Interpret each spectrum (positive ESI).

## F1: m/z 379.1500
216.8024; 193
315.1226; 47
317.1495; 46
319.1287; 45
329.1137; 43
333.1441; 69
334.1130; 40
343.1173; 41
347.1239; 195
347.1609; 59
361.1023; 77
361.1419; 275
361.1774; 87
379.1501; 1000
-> Ion formula probably C18H23N2O7+. Retention 3.3 min.

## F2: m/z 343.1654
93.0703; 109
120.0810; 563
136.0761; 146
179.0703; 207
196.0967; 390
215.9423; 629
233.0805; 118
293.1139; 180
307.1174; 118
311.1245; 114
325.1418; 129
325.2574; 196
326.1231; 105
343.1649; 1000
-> Low-mass fragments fit 136.0761 C8H10NO+, 120.0810 C8H10N+, 93.0703 C7H9+. Commonly read as 136.0761 (tyrosine immonium), 120.0810 (phenylalanine immonium), though other structures fit. Retention 3.3 min.

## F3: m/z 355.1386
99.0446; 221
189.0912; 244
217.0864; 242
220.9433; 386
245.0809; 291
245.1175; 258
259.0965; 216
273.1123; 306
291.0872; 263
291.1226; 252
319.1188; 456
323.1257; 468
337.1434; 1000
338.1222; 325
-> Ion C17H23O8+, likely [M+H]+ of C17H22O8; structure open. Retention 3.3 min.
Structure candidates for C17H22O8 [M+H]+, most likely first: Fusarenon X, CC(=O)OC1C(O)C2OC3C=C(C)C(=O)C(O)C3(CO)C1(C)C21CO1: 0.19; not listed: 0.81
Peak formulas, by exact mass: 319.1188 C17H19O6+ loss of 2 H2O; 291.1226 C16H19O5+ loss of CH2O2 + H2O; 291.0872 C15H15O6+ loss of C2H8O2; 273.1123 C16H17O4+ loss of CH6O4; 259.0965 C15H15O4+ loss of C2H8O4; 245.1175 C15H17O3+; 245.0809 C14H13O4+; 217.0864 C13H13O3+; 189.0912 C12H13O2+; 99.0446 C5H7O2+

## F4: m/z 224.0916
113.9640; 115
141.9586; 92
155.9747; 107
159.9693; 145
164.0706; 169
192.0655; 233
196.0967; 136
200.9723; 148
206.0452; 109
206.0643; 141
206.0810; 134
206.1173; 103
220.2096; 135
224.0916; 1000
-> Ion formula C11H14NO4+; adduct and structure open. Retention 3.3 min.

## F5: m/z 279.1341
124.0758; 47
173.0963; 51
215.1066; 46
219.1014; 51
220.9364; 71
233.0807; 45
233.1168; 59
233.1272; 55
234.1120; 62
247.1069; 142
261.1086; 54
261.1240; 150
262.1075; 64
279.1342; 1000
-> Ion formula probably C14H19N2O4+. This scan alone may not settle the call. Retention 3.3 min.
Structure candidates for C14H18N2O4 [M+H]+, most likely first: alpha-ribazole, Cc1cc2ncn(C3OC(CO)C(O)C3O)c2cc1C: 0.10; not listed: 0.90
Peak formulas, by exact mass: 279.1342 precursor; 262.1075 C14H16NO4+ loss of NH3; 261.1240 C14H17N2O3+ loss of H2O; 234.1120 C13H16NO3+ loss of CH3NO; 233.0807 C13H13O4+ loss of CH6N2; 219.1014 C13H15O3+ loss of CH4N2O; 173.0963 C12H13O+; 124.0758 C7H10NO+

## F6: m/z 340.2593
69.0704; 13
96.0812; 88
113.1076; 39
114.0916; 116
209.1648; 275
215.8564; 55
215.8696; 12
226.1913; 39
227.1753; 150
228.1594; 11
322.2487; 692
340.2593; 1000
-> [M+H]+ of C18H33N3O3, probably O=C1CCCCCNC(=O)CCCCCNC(=O)CCCCCN1. Class: Lactams. Retention 3.4 min.
Structure candidates for C18H33N3O3 [M+H]+, most likely first: O=C1CCCCCNC(=O)CCCCCNC(=O)CCCCCN1: 0.75; not listed: 0.25
Peak formulas, by exact mass: 340.2593 precursor; 322.2487 C18H32N3O2+ loss of H2O; 227.1753 C12H23N2O2+; 226.1913 C12H24N3O+; 209.1648 C12H21N2O+; 114.0916 C6H12NO+; 113.1076 C6H13N2+; 96.0812 C6H10N+

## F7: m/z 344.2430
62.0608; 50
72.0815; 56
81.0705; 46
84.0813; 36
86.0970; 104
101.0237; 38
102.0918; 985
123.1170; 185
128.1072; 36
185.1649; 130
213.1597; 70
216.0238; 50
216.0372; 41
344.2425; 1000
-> Ion formula probably C18H34NO5+. Retention 3.4 min.
Peak formulas, by exact mass: 344.2425 precursor; 123.1170 C9H15+; 102.0918 C5H12NO+; 86.0970 C5H12N+; 81.0705 C6H9+; 72.0815 C4H10N+; 62.0608 C2H8NO+

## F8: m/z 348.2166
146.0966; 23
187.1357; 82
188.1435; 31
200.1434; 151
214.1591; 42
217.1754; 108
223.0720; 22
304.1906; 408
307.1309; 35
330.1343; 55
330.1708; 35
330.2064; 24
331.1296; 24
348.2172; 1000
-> Ion C20H30NO4+, likely [M+H]+ of C20H29NO4; structure open. Retention 3.4 min.
Peak formulas, by exact mass: 348.2172 precursor; 330.2064 C20H28NO3+ loss of H2O; 304.1906 C18H26NO3+ loss of C2H4O; 214.1591 C15H20N+; 200.1434 C14H18N+; 188.1435 C13H18N+; 187.1357 C13H17N+•; 146.0966 C10H12N+

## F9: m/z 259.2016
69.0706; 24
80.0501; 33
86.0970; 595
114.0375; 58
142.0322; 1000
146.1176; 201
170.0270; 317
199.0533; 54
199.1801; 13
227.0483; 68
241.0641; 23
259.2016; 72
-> Ion C13H27N2O3+, likely [M+H]+ of C13H26N2O3; structure open. Much of the strong signal is not assigned to this ion. Retention 3.4 min.

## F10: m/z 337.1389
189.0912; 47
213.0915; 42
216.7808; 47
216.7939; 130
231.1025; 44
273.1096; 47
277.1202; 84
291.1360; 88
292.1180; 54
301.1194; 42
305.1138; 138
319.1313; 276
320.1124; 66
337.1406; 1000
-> Ion C16H21N2O6+, likely [M+H]+ of C16H20N2O6; structure open. Retention 3.4 min.
Peak formulas, by exact mass: 337.1406 precursor; 305.1138 C15H17N2O5+ loss of CH4O; 301.1194 C16H17N2O4+ loss of 2 H2O; 292.1180 C15H18NO5+ loss of CH3NO; 273.1096 C11H17N2O6+ loss of C5H4; 231.1025 C14H15O3+; 213.0915 C14H13O2+; 189.0912 C12H13O2+

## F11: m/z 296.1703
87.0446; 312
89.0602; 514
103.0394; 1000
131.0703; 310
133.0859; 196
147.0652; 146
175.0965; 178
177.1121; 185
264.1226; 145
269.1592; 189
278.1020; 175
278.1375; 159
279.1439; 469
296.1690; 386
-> Tentatively 1,4,7,10,13,16-hexaoxacyclooctadecan-2-one, O=C1COCCOCCOCCOCCOCCO1 (C12H22O7, [M+NH4]+). Retention 3.4 min.
Structure candidates for C12H22O7 [M+NH4]+, most likely first: 1,4,7,10,13,16-hexaoxacyclooctadecan-2-one, O=C1COCCOCCOCCOCCOCCO1: 0.64; not listed: 0.36
Peak formulas, by exact mass: 296.1690 precursor; 279.1439 C12H23O7+ loss of NH3; 269.1592 C11H25O7+ loss of HCN; 177.1121 C8H17O4+; 175.0965 C8H15O4+; 147.0652 C6H11O4+; 133.0859 C6H13O3+; 131.0703 C6H11O3+; 103.0394 C4H7O3+; 89.0602 C4H9O2+; 87.0446 C4H7O2+

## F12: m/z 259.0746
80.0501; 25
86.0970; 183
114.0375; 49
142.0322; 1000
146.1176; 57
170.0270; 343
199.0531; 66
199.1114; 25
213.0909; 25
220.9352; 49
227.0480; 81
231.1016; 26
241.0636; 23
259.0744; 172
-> Ion C10H15N2O4S+, likely [M+H]+ of C10H14N2O4S; structure open. Class: Carboxylic acids and derivatives. Retention 3.4 min.
Peak formulas, by exact mass: 259.0744 precursor; 227.0480 C9H11N2O3S+ loss of CH4O; 199.0531 C8H11N2O2S+ loss of C2H4O2; 170.0270 C7H8NO2S+ loss of C3H7NO2; 142.0322 C6H8NOS+; 114.0375 C5H8NS+; 86.0970 C5H12N+

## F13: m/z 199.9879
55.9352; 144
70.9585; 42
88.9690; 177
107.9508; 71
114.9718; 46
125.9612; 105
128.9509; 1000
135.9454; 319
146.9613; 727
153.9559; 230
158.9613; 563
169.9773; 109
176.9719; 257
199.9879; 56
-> Reads as inorganic or metal-containing ion. Retention 3.4 min.

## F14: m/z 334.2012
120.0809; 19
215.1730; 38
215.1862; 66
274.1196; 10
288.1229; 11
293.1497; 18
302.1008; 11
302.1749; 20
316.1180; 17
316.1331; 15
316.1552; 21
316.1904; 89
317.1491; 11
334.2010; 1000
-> Ion C19H28NO4+, likely [M+H]+ of C19H27NO4; structure open. Retention 3.4 min.

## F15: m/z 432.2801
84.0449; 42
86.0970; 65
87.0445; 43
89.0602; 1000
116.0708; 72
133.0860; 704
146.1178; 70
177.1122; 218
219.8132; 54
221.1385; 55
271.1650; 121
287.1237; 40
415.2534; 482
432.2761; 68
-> [M+NH4]+ of C18H38O10, probably Nonaethylene glycol, OCCOCCOCCOCCOCCOCCOCCOCCOCCO. Class: Organooxygen compounds. Retention 3.4 min.
Structure candidates for C18H38O10 [M+NH4]+, most likely first: Nonaethylene glycol, OCCOCCOCCOCCOCCOCCOCCOCCOCCO: 0.85; not listed: 0.15
Peak formulas, by exact mass: 432.2761 precursor; 415.2534 C18H39O10+ loss of NH3; 221.1385 C10H21O5+ (*CCOCCOCCOCCOCCO); 177.1122 C8H17O4+ (*CCOCCOCCOCCO); 133.0860 C6H13O3+ (*CCOCCOCCO); 89.0602 C4H9O2+ (*CCOCCO); 87.0445 C4H7O2+

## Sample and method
Source given for the study: environmental samples
Preparation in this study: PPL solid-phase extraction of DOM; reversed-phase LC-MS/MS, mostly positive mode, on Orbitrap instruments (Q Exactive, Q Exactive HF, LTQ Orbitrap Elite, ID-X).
Extract: PPL solid-phase extraction
Material: algae extract 5% in marine DOM
Method: laboratory 8
Project: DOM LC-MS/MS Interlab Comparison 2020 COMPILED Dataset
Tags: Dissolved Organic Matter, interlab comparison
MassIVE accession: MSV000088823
